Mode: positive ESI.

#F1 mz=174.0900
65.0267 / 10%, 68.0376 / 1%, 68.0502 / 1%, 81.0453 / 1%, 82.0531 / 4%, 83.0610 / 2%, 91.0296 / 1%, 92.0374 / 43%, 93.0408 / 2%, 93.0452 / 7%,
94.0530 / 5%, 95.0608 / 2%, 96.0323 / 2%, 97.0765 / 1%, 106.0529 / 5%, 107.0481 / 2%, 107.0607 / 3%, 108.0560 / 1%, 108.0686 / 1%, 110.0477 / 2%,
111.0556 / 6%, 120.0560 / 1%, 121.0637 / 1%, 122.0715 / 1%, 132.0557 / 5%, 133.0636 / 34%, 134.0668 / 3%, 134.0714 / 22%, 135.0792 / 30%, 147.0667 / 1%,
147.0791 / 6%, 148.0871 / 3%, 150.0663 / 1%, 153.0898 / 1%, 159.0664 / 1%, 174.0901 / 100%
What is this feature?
Mass differences fit HCN to 147.0791. Formula: undetermined. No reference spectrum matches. tR 8.2 min.

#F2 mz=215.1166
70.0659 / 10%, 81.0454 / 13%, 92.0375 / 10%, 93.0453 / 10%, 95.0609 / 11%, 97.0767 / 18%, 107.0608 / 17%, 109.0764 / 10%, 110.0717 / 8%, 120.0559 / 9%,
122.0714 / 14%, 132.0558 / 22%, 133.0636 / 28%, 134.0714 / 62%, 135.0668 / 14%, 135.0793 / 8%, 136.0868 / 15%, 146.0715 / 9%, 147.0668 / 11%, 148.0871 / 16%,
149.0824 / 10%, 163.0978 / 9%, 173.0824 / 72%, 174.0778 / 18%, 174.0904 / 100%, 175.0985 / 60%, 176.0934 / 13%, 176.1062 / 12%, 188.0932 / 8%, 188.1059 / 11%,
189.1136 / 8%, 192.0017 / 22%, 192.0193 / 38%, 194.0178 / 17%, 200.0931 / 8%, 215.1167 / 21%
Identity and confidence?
Mass differences fit HCN to 188.1059. Formula: undetermined. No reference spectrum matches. tR 8.1 min.

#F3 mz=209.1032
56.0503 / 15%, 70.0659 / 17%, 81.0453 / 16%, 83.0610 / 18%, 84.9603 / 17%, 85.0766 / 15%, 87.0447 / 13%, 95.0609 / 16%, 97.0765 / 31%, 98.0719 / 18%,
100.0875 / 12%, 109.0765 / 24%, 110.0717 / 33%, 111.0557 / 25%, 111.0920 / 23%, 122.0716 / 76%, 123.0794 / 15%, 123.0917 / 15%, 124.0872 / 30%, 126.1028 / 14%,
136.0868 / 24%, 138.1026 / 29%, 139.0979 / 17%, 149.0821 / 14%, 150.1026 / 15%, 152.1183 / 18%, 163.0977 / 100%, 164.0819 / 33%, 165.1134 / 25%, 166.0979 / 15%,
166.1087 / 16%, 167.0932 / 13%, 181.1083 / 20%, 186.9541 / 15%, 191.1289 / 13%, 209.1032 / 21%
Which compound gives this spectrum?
Mass differences fit CO to 181.1083, CO2 to 165.1134, CH3NO to 164.0819, CH2O2 to 163.0977. Best ion formula, uncertain: C9H13N4O2+. tR 8.2 min.

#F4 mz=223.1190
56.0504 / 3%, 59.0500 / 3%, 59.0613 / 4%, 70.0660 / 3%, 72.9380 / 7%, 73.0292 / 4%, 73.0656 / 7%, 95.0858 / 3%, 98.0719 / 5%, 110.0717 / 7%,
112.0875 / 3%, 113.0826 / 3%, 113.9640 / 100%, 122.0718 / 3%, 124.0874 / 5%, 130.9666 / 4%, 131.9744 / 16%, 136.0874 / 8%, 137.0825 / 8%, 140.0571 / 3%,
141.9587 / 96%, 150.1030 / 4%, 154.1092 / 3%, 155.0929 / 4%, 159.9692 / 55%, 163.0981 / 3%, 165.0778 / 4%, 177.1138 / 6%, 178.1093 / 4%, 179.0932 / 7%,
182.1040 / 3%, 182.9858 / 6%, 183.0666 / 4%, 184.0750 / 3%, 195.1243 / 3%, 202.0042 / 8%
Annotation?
Formula: undetermined. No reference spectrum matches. tR 8.1 min.

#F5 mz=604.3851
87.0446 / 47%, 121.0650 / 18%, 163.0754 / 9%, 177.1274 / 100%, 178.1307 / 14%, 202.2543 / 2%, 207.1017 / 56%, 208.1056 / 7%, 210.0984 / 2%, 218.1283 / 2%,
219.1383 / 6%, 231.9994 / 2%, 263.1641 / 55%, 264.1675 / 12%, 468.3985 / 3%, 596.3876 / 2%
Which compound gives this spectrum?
Likely Cc1cc(CCC(=O)OCCOCCOCCOC(=O)CCc2cc(C)c(O)c(C(C)(C)C)c2)cc(C(C)(C)C)c1O (C34H50O8, [M+NH4]+). tR 8.2 min.
Chance of each structure for C34H50O8 [M+NH4]+: Cc1cc(CCC(=O)OCCOCCOCCOC(=O)CCc2cc(C)c(O)c(C(C)(C)C)c2)cc(C(C)(C)C)c1O (0.85); something else (0.15)

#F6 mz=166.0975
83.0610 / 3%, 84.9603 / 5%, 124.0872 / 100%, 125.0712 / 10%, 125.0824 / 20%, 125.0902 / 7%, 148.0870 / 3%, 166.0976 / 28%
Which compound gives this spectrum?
Mass differences fit C2H2O to 124.0872. Ion C8H12N3O+, likely [M+H]+ of C8H11N3O; structure open. tR 8.2 min.
Chance of each structure for C8H11N3O [M+H]+: N-(2,5-dimethylpyrimidin-4-yl)acetamide, CC(=O)Nc1nc(C)ncc1C (in silico) (0.09); CC(=O)Nc1cnc(C)nc1C (in silico) (0.04); CC(=O)Nc1nc(C)cnc1C (in silico) (0.04); something else (0.83)

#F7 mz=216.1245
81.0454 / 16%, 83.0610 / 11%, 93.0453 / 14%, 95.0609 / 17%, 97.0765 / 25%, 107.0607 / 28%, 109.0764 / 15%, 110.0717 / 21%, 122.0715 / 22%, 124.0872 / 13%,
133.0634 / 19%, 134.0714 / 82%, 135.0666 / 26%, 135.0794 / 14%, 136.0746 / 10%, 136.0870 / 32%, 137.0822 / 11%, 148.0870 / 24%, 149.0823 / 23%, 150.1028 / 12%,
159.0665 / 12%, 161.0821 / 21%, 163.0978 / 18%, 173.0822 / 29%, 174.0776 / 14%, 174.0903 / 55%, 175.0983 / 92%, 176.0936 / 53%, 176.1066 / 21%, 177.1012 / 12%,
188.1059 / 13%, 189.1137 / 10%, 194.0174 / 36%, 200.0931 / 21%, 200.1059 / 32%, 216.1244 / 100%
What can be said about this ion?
Mass differences fit HCN to 189.1137, C3H6 to 174.0776. Best ion formula, uncertain: C11H14N5+. This scan alone may not settle the call. tR 8.1 min.

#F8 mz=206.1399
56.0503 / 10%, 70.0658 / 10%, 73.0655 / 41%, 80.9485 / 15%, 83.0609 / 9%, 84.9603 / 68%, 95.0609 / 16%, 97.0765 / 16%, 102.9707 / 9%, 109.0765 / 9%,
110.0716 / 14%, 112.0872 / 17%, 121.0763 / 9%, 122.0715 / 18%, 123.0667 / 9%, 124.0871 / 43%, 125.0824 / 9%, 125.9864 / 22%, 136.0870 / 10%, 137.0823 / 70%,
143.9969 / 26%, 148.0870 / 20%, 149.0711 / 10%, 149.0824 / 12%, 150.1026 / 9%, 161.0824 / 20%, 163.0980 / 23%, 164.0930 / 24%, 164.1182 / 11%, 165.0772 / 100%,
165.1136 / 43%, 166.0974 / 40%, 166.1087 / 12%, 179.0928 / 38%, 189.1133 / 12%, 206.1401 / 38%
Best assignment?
Mass differences fit NH3 to 189.1133, C3H6 to 164.0930, C2H7N to 161.0824. Best ion formula, uncertain: C10H16N5+. This scan alone may not settle the call. tR 8.2 min.

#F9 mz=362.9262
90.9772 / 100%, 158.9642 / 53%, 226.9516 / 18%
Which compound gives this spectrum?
Reads as salt cluster ion (C5H5O10Na6+). tR 8.2 min.

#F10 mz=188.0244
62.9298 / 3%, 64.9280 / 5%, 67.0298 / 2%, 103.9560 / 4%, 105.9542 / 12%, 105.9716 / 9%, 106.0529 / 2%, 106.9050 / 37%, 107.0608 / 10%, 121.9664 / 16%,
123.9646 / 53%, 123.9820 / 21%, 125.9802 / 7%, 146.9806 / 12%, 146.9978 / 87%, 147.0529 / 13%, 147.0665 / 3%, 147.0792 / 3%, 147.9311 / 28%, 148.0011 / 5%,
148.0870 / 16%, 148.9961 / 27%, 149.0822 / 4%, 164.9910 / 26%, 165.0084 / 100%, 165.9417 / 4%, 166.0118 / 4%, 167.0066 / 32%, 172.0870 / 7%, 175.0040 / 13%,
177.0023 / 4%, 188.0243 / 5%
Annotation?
Reads as iron adduct ion (FeC5H12N2O2+). tR 8.2 min.

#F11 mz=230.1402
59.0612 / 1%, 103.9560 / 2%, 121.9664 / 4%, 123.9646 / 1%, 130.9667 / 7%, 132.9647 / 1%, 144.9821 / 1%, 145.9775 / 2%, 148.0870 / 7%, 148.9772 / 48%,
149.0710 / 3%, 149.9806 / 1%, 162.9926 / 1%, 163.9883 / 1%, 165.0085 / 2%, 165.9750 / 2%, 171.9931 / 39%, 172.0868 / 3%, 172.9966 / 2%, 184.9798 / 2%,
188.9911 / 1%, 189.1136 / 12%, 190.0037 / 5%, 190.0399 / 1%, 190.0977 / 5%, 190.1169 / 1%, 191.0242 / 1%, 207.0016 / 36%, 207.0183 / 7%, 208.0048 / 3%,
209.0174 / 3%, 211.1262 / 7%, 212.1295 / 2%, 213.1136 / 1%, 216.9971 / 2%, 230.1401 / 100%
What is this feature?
Ion formula C12H16N5+; adduct and structure open. This scan alone may not settle the call. Some main peaks are unassigned, so the spectrum may be mixed. tR 8.2 min.

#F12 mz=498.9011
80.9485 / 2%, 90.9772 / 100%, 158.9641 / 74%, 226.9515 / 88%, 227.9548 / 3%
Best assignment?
Reads as salt cluster ion (C7H3O10F6Na6+). tR 8.3 min.

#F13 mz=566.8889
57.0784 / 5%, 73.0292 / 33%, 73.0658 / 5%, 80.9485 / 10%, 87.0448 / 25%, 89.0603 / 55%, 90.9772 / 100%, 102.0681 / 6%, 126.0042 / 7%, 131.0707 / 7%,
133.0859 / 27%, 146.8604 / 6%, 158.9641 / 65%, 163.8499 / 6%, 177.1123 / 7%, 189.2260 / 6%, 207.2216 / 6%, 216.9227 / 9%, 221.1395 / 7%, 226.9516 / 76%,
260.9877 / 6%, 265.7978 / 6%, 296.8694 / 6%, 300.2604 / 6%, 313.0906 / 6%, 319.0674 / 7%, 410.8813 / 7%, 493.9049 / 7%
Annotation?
Reads as inorganic or metal-containing ion. This scan alone may not settle the call. tR 8.3 min.

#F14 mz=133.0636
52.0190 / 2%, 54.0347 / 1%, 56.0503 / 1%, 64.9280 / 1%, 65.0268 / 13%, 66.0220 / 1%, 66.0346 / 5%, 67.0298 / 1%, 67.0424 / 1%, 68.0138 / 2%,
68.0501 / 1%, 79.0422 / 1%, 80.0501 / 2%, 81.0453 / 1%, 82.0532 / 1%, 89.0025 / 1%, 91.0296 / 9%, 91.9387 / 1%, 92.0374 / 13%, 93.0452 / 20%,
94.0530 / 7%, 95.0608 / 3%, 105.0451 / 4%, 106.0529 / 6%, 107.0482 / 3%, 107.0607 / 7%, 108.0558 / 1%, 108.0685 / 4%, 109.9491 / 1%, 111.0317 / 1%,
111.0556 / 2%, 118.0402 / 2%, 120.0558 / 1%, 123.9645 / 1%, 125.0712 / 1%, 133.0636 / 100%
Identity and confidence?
Mass differences fit HCN to 106.0529. Formula: undetermined. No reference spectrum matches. tR 8.1 min.

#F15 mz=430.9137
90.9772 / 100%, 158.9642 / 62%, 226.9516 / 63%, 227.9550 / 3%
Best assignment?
Reads as salt cluster ion (C6H6O12Na7+). tR 8.3 min.

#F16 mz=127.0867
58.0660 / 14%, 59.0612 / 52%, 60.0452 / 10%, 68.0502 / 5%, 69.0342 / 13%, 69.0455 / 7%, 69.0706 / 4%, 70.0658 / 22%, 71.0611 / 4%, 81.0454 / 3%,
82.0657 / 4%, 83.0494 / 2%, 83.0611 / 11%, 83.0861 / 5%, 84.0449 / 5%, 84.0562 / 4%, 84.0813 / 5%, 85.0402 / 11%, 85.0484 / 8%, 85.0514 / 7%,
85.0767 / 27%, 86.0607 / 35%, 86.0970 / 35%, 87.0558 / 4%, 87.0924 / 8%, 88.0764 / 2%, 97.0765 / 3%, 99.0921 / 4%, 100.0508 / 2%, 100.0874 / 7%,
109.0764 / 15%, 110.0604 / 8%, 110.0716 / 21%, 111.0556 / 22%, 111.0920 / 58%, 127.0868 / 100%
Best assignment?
Mass differences fit NH3 to 110.0604, H2O to 109.0764, C2H2O to 85.0767, C3H6 to 85.0402. Ion formula C6H11N2O+; adduct and structure open. tR 8.2 min.

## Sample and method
Instrument: Q Exactive
Study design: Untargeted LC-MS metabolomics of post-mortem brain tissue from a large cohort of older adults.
Sample: run type: blank
Title: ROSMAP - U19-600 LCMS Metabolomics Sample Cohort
